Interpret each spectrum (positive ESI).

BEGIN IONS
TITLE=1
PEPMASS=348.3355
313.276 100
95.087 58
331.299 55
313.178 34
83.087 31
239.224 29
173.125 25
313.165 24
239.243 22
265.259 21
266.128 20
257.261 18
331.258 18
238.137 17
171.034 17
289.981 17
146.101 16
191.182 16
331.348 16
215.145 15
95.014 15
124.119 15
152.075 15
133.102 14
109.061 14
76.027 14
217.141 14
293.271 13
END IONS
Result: Fragments with one fitting formula: 95.087 C7H11+, 83.087 C6H11+. Tentative formulas, best first: C22H42N3+ (20% of fragment height). tR 18.0 min.

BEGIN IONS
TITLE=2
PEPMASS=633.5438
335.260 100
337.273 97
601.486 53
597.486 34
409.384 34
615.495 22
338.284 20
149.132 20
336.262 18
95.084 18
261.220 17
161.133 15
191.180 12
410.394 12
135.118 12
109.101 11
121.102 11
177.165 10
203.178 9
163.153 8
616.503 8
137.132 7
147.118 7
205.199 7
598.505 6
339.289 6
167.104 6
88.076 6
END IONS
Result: Tentative composition C40H73O5+. tR 18.0 min.
Peak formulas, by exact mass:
- 95.084: C7H11+
- 109.101: C8H13+
- 121.102: C9H13+
- 135.118: C10H15+
- 137.132: C10H17+
- 147.118: C11H15+
- 149.132: C11H17+
- 161.133: C12H17+
- 177.165: C13H21+
- 191.180: C14H23+
- 203.178: C15H23+
- 261.220: C18H29O+
- 335.260: C21H35O3+
- 337.273: C21H37O3+

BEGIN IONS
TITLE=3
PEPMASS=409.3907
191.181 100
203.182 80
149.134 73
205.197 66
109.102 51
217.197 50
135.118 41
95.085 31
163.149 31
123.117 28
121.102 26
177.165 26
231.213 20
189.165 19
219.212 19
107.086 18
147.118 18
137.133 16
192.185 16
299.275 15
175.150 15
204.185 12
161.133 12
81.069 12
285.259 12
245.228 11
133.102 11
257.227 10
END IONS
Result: The ion at 205.197 would be the monomer if this is a proton-bound dimer. Fragments with one fitting formula: 163.149 C12H19+, 149.134 C11H17+, 137.133 C10H17+, 135.118 C10H15+, 123.117 C9H15+, 121.102 C9H13+, 109.102 C8H13+, 107.086 C8H11+. tR 18.0 min.

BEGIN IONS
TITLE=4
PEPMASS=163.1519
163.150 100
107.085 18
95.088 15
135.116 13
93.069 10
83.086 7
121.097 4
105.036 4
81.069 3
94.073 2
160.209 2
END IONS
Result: Losses from the precursor: C5H8 to 95.088. tR 17.9 min.

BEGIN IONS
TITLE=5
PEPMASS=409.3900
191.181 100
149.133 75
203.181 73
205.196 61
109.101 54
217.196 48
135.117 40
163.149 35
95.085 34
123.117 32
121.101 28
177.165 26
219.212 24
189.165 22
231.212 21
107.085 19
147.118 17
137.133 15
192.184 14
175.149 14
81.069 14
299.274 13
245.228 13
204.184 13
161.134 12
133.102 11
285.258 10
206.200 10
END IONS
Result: The ion at 205.196 would be the monomer if this is a proton-bound dimer. Fragments with one fitting formula: 163.149 C12H19+, 149.133 C11H17+, 137.133 C10H17+, 135.117 C10H15+. tR 18.1 min.

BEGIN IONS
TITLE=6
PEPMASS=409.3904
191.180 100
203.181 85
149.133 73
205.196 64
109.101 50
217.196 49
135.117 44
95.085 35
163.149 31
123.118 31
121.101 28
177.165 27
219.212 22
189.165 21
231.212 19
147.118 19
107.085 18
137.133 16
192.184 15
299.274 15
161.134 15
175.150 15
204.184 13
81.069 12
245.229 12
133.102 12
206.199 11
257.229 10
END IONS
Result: The ion at 205.196 would be the monomer if this is a proton-bound dimer. Fragments with one fitting formula: 163.149 C12H19+, 149.133 C11H17+, 137.133 C10H17+, 135.117 C10H15+, 123.118 C9H15+, 121.101 C9H13+. tR 18.1 min.

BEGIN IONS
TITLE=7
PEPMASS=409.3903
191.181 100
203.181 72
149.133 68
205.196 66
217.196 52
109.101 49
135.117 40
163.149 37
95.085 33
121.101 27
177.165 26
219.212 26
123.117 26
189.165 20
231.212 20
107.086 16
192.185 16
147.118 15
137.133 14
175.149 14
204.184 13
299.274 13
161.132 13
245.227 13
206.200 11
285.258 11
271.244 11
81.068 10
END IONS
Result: The ion at 205.196 would be the monomer if this is a proton-bound dimer. Fragments with one fitting formula: 163.149 C12H19+, 149.133 C11H17+, 137.133 C10H17+, 135.117 C10H15+, 123.117 C9H15+, 121.101 C9H13+, 107.086 C8H11+. tR 18.1 min.

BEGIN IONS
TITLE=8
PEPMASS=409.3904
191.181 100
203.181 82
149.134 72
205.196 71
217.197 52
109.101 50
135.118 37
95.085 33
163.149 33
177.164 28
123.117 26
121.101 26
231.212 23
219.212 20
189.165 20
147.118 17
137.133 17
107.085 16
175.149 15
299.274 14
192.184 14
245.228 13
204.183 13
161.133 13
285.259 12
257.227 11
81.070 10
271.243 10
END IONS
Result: The ion at 205.196 would be the monomer if this is a proton-bound dimer. Fragments with one fitting formula: 163.149 C12H19+, 149.134 C11H17+, 137.133 C10H17+, 135.118 C10H15+, 123.117 C9H15+. tR 18.1 min.

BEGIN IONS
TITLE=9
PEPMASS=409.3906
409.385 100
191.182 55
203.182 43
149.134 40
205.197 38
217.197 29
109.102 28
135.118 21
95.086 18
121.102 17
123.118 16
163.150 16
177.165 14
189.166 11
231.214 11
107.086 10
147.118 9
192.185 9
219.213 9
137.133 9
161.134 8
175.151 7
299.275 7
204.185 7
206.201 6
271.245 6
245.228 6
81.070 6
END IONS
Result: The ion at 205.197 would be the monomer if this is a proton-bound dimer. Fragments with one fitting formula: 163.150 C12H19+, 137.133 C10H17+, 135.118 C10H15+, 123.118 C9H15+, 121.102 C9H13+, 109.102 C8H13+, 107.086 C8H11+, 95.086 C7H11+. tR 18.0 min.

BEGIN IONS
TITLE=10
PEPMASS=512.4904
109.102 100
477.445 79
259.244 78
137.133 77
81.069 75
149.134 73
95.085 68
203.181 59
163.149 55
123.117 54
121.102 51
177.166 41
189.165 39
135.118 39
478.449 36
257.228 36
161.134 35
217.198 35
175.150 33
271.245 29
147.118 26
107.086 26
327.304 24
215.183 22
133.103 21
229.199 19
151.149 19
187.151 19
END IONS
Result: Fragments with one fitting formula: 163.149 C12H19+, 151.149 C11H19+, 137.133 C10H17+, 135.118 C10H15+, 123.117 C9H15+, 121.102 C9H13+, 109.102 C8H13+, 107.086 C8H11+. tR 18.0 min.

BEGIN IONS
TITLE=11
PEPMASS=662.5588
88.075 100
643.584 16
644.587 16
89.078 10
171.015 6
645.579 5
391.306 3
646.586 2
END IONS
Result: Fragments with one fitting formula: 88.075 C4H10NO+. Tentative formulas, best first: C37H76NO8+ (55% of fragment height). tR 18.1 min.

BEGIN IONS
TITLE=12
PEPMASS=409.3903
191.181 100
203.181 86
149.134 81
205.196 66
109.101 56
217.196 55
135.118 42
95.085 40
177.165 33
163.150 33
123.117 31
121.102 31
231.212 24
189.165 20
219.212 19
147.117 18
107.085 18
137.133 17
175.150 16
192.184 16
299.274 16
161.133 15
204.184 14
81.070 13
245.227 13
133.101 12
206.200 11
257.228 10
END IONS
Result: The ion at 205.196 would be the monomer if this is a proton-bound dimer. Fragments with one fitting formula: 149.134 C11H17+, 137.133 C10H17+, 135.118 C10H15+, 123.117 C9H15+, 121.102 C9H13+. tR 18.1 min.

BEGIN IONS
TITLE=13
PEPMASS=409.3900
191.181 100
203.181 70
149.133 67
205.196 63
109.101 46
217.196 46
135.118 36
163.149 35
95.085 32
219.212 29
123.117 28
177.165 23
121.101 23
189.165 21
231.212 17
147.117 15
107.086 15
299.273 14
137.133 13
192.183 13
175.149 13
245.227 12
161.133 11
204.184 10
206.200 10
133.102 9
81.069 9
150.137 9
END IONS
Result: The ion at 205.196 would be the monomer if this is a proton-bound dimer. Fragments with one fitting formula: 163.149 C12H19+, 149.133 C11H17+, 135.118 C10H15+, 123.117 C9H15+. tR 18.2 min.

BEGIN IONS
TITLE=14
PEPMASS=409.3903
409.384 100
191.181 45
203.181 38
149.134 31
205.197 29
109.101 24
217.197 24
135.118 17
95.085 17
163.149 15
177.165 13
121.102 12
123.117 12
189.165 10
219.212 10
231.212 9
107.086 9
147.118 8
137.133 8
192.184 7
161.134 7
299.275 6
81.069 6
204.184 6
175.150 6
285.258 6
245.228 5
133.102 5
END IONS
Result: The ion at 205.197 would be the monomer if this is a proton-bound dimer. Fragments with one fitting formula: 163.149 C12H19+, 149.134 C11H17+, 137.133 C10H17+, 135.118 C10H15+, 123.117 C9H15+, 121.102 C9H13+, 107.086 C8H11+. tR 18.1 min.

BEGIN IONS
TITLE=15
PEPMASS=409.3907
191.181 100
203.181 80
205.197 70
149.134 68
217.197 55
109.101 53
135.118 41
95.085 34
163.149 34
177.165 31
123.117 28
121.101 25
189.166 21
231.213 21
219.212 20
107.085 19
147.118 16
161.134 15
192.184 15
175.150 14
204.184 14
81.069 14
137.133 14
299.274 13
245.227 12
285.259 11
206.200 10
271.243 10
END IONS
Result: The ion at 205.197 would be the monomer if this is a proton-bound dimer. Fragments with one fitting formula: 163.149 C12H19+, 149.134 C11H17+, 137.133 C10H17+, 135.118 C10H15+, 123.117 C9H15+, 121.101 C9H13+, 109.101 C8H13+. tR 18.1 min.

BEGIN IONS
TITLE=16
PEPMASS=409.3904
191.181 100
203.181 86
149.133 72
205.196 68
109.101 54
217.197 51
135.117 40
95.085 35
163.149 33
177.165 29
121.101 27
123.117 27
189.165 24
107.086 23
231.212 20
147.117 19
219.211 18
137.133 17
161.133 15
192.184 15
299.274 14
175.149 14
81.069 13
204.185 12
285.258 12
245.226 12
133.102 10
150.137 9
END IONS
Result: The ion at 205.196 would be the monomer if this is a proton-bound dimer. Fragments with one fitting formula: 163.149 C12H19+, 149.133 C11H17+, 137.133 C10H17+, 135.117 C10H15+, 123.117 C9H15+, 107.086 C8H11+. tR 18.1 min.

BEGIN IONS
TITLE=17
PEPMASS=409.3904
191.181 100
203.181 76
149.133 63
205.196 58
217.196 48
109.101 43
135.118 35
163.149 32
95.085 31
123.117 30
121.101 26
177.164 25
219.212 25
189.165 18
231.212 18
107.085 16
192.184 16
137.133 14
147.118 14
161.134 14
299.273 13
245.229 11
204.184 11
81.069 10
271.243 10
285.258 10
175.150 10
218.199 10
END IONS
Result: The ion at 205.196 would be the monomer if this is a proton-bound dimer. Fragments with one fitting formula: 163.149 C12H19+, 149.133 C11H17+, 137.133 C10H17+, 135.118 C10H15+, 123.117 C9H15+. tR 18.2 min.

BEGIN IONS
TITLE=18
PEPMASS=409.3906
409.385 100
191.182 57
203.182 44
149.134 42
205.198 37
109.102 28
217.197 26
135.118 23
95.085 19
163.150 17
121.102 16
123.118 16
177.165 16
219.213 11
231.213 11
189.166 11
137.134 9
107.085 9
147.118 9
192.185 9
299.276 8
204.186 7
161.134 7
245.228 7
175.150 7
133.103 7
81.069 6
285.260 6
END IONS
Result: The ion at 205.198 would be the monomer if this is a proton-bound dimer. Fragments with one fitting formula: 163.150 C12H19+, 149.134 C11H17+, 137.134 C10H17+, 135.118 C10H15+, 123.118 C9H15+, 121.102 C9H13+, 109.102 C8H13+. tR 18.0 min.

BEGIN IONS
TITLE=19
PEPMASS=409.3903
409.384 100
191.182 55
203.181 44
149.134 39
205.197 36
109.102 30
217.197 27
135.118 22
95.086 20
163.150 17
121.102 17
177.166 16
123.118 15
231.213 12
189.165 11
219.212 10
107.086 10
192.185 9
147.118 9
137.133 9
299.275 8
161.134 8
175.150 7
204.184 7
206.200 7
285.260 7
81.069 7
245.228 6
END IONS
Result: The ion at 205.197 would be the monomer if this is a proton-bound dimer. Fragments with one fitting formula: 149.134 C11H17+, 137.133 C10H17+, 135.118 C10H15+, 123.118 C9H15+, 121.102 C9H13+, 109.102 C8H13+. tR 18.0 min.

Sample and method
Organism: Euphorbia myrsinites
Acquired on: Maxis II q-TOF
Preparation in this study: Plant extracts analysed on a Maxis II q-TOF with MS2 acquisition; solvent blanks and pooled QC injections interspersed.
This injection: material: stem
Data set: Various plant parts
Tags: Euphorbia, LC-MS
MassIVE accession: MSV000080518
